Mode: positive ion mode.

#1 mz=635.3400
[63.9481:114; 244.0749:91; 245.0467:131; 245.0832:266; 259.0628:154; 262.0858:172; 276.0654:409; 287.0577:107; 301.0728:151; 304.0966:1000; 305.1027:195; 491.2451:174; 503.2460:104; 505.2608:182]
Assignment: Formula: undetermined. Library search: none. Retention time: 7.5 min.

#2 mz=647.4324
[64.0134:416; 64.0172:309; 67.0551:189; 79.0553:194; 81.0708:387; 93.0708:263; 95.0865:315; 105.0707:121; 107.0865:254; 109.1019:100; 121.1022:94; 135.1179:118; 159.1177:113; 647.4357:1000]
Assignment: By mass alone: 159.1177 C12H15+, 109.1019 C8H13+. Formula: undetermined. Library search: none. Retention time: 8.0 min.

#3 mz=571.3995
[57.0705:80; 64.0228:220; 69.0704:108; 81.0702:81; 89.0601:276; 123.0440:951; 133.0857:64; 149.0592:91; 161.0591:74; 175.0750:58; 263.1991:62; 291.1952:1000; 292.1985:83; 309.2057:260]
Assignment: By mass alone: 123.0440 C7H7O2+, 89.0601 C4H9O2+, 81.0702 C6H9+, 69.0704 C5H9+, 57.0705 C4H9+. Formula: undetermined. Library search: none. Retention time: 8.2 min.

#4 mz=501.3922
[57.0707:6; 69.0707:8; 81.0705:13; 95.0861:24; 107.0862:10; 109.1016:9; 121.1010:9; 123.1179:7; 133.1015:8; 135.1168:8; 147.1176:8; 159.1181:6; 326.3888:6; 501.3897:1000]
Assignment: By mass alone: 109.1016 C8H13+, 107.0862 C8H11+, 95.0861 C7H11+, 81.0705 C6H9+. Formula: undetermined. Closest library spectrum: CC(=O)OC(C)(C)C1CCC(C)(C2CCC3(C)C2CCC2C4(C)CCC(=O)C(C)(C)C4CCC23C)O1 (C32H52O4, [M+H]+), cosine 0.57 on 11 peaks; too weak to name it. Retention time: 8.3 min.

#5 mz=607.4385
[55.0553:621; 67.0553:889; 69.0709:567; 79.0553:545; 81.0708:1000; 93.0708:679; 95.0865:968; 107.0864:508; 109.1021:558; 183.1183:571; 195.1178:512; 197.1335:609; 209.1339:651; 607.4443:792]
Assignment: Formula: undetermined. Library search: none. Retention time: 8.1 min.

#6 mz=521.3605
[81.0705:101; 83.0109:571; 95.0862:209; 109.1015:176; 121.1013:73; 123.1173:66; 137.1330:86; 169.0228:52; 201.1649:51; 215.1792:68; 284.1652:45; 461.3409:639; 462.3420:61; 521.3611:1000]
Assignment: By mass alone: 137.1330 C10H17+, 123.1173 C9H15+, 109.1015 C8H13+, 95.0862 C7H11+, 81.0705 C6H9+. Formula: undetermined. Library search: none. Retention time: 7.8 min.

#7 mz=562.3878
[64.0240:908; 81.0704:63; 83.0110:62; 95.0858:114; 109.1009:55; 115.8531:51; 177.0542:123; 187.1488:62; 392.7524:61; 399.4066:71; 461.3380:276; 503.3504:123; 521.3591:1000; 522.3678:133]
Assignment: By mass alone: 109.1009 C8H13+, 95.0858 C7H11+, 81.0704 C6H9+. Formula: undetermined. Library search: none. Retention time: 7.8 min.

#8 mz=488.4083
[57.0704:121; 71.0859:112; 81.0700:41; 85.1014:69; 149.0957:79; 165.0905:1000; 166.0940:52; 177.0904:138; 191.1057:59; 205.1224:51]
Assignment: By mass alone: 85.1014 C6H13+, 71.0859 C5H11+, 57.0704 C4H9+. Formula: undetermined. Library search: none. Retention time: 9.0 min.

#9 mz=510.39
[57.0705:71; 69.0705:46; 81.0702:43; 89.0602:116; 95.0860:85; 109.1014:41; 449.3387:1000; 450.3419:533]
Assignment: By mass alone: 95.0860 C7H11+, 89.0602 C4H9O2+, 57.0705 C4H9+. Formula: undetermined. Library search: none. Retention time: 7.5 min.

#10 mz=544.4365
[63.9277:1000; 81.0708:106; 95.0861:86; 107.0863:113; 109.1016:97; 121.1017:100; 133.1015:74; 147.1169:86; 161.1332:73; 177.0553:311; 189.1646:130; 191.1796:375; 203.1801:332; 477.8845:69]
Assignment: By mass alone: 161.1332 C12H17+, 109.1016 C8H13+, 107.0863 C8H11+, 95.0861 C7H11+. Formula: undetermined. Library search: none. Retention time: 7.8 min.

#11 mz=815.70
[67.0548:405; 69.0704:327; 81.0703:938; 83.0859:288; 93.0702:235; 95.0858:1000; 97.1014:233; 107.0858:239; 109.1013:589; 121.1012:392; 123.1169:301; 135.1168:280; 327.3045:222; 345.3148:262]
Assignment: By mass alone: 123.1169 C9H15+, 109.1013 C8H13+, 107.0858 C8H11+, 97.1014 C7H13+, 95.0858 C7H11+, 93.0702 C7H9+, 83.0859 C6H11+, 81.0703 C6H9+, 69.0704 C5H9+, 67.0548 C5H7+. Formula: undetermined. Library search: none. Retention time: 8.1 min.

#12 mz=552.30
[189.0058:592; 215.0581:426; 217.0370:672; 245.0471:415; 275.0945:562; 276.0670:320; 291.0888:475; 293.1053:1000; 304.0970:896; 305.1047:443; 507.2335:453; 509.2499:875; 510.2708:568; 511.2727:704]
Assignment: Formula: undetermined. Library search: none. Retention time: 7.8 min.

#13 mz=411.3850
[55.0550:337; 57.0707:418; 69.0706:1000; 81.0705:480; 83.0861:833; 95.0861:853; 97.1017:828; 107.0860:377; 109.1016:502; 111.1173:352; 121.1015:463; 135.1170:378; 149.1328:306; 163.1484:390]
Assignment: By mass alone: 163.1484 C12H19+, 149.1328 C11H17+, 111.1173 C8H15+, 109.1016 C8H13+, 107.0860 C8H11+, 97.1017 C7H13+, 95.0861 C7H11+, 83.0861 C6H11+, 81.0705 C6H9+, 69.0706 C5H9+. Formula: undetermined. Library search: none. Retention time: 7.2 min.

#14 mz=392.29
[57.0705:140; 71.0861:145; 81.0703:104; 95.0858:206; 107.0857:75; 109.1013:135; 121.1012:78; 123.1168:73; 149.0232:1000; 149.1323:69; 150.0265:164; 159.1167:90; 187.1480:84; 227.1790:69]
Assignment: By mass alone: 159.1167 C12H15+, 149.1323 C11H17+, 123.1168 C9H15+, 109.1013 C8H13+, 107.0857 C8H11+, 95.0858 C7H11+, 81.0703 C6H9+, 71.0861 C5H11+, 57.0705 C4H9+. Formula: undetermined. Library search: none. Retention time: 8.3 min.

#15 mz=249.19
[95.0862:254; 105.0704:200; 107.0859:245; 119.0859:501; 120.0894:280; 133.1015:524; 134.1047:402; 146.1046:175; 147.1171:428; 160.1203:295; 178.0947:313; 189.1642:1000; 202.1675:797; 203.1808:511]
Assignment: Formula: undetermined. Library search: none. Retention time: 7.6 min.

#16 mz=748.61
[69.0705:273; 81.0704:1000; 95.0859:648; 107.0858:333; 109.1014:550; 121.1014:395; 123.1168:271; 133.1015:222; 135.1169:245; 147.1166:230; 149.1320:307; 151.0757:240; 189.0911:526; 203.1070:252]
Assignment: By mass alone: 149.1320 C11H17+, 123.1168 C9H15+, 109.1014 C8H13+, 107.0858 C8H11+, 95.0859 C7H11+, 81.0704 C6H9+, 69.0705 C5H9+. Formula: undetermined. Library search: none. Retention time: 10.5 min.

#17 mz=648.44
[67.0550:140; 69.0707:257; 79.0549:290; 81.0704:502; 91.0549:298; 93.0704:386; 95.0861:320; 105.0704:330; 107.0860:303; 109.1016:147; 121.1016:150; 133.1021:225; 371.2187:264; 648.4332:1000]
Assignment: By mass alone: 109.1016 C8H13+, 107.0860 C8H11+, 105.0704 C8H9+, 95.0861 C7H11+, 93.0704 C7H9+, 91.0549 C7H7+, 81.0704 C6H9+, 79.0549 C6H7+, 67.0550 C5H7+. Formula: undetermined. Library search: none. Retention time: 8.1 min.

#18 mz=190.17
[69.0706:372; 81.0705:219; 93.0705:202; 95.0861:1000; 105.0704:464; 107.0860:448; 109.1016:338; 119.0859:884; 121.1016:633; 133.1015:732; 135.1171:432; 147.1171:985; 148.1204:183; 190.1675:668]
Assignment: Formula: undetermined. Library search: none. Retention time: 7.6 min.

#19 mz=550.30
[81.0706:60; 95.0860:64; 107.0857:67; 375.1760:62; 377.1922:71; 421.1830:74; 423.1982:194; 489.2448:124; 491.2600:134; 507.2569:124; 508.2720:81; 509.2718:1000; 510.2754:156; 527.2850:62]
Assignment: By mass alone: 107.0857 C8H11+, 95.0860 C7H11+, 81.0706 C6H9+. Formula: undetermined. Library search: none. Retention time: 7.8 min.

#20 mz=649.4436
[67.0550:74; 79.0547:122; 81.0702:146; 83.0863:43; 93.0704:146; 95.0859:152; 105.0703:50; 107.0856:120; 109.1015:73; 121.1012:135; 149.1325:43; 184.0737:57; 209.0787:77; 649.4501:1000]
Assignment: By mass alone: 149.1325 C11H17+, 109.1015 C8H13+, 107.0856 C8H11+, 105.0703 C8H9+, 95.0859 C7H11+, 93.0704 C7H9+, 81.0702 C6H9+, 79.0547 C6H7+, 67.0550 C5H7+. Formula: undetermined. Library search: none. Retention time: 8.2 min.

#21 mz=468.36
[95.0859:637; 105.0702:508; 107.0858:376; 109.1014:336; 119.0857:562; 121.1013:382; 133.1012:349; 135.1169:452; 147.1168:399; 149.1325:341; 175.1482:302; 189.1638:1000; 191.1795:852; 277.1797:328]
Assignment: By mass alone: 149.1325 C11H17+, 119.0857 C9H11+, 109.1014 C8H13+, 107.0858 C8H11+, 105.0702 C8H9+, 95.0859 C7H11+. Formula: undetermined. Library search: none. Retention time: 7.3 min.

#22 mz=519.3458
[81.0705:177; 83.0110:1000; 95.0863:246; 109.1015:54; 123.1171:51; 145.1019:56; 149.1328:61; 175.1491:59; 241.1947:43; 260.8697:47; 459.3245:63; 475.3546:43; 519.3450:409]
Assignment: By mass alone: 149.1328 C11H17+, 123.1171 C9H15+, 109.1015 C8H13+, 95.0863 C7H11+, 81.0705 C6H9+. Formula: undetermined. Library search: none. Retention time: 7.6 min.

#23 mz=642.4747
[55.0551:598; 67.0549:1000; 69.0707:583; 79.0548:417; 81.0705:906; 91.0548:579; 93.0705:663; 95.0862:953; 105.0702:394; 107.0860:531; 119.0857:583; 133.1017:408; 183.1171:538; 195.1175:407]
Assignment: By mass alone: 119.0857 C9H11+, 107.0860 C8H11+, 105.0702 C8H9+, 95.0862 C7H11+, 93.0705 C7H9+, 91.0548 C7H7+, 81.0705 C6H9+, 79.0548 C6H7+, 67.0549 C5H7+. Formula: undetermined. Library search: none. Retention time: 8.1 min.

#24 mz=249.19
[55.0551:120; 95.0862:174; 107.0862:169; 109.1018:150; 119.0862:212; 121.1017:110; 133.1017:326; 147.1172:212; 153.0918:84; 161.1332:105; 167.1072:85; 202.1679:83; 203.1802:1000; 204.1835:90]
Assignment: Formula: undetermined. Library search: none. Retention time: 7.0 min.

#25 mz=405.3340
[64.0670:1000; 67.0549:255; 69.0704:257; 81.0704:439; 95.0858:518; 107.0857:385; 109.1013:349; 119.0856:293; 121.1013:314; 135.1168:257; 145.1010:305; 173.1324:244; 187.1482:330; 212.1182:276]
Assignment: By mass alone: 173.1324 C13H17+, 119.0856 C9H11+, 109.1013 C8H13+, 107.0857 C8H11+, 95.0858 C7H11+, 81.0704 C6H9+, 69.0704 C5H9+, 67.0549 C5H7+. Formula: undetermined. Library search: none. Retention time: 8.2 min.

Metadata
Source: Euphorbiaceae
Acquired on: Q-Exactive Plus
Preparation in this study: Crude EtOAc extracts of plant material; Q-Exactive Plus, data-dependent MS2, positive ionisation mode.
Method: Q-Exactive Plus, ddMS2, positive mode
Material: plant crude extract
Extract: ethyl acetate
Setting: New Caledonia
Dataset: New Caledonian Euphorbiaceae part1
Accession: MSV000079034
